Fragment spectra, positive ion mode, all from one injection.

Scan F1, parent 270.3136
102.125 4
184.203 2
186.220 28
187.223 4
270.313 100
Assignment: Ion formula probably C18H40N+. A better scan would help confirm this. Elutes at 369 s.

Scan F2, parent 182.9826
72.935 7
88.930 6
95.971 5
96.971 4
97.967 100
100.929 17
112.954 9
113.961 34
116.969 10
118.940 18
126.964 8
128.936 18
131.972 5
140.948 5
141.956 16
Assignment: Reads as inorganic or metal-containing ion. (p = 0.80). Elutes at 741 s.

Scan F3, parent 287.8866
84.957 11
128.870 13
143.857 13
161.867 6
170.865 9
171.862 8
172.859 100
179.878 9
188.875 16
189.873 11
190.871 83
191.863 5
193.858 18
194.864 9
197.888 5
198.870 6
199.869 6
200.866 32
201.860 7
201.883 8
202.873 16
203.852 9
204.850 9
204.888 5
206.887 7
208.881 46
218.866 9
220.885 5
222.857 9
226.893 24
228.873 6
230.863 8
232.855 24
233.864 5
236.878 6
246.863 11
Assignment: Reads as inorganic or metal-containing ion. (p = 0.80). Elutes at 738 s.

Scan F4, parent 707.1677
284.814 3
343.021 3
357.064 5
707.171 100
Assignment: Reads as siloxane background ion. A better scan would help confirm this. (p = 0.93). Elutes at 575 s.

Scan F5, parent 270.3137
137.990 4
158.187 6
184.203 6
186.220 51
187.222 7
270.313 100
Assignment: Ion formula probably C18H40N+. Elutes at 357 s.

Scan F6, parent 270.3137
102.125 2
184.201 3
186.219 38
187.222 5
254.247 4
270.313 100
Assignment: Ion formula C18H40N+; adduct and structure open. A better scan would help confirm this. Elutes at 730 s.

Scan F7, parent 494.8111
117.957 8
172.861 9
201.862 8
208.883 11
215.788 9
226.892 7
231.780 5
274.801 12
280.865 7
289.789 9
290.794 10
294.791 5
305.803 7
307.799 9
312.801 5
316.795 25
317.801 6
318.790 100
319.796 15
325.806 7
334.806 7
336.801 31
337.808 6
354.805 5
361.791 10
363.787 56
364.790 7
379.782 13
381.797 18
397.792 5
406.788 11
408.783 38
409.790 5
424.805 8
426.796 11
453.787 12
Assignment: Reads as inorganic or metal-containing ion. (p = 0.80). Elutes at 651 s.

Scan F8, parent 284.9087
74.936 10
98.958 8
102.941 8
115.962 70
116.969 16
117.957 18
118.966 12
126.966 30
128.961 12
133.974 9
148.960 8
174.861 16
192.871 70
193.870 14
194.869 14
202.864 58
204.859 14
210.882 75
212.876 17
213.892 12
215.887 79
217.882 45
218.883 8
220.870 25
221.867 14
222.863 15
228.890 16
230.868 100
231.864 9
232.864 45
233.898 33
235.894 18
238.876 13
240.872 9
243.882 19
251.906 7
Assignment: Reads as inorganic or metal-containing ion. (p = 0.80). Elutes at 656 s.

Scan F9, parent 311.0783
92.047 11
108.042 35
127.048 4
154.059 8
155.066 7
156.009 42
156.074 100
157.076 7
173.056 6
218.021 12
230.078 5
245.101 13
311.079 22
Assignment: Ion formula C12H15N4O4S+; adduct and structure open. A better scan would help confirm this. Elutes at 232 s.

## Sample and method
Instrument: maXis
Sample metadata: method: C18 RP-UHPLC, positive, Bruker maXis Impact; run type: blank
Dataset: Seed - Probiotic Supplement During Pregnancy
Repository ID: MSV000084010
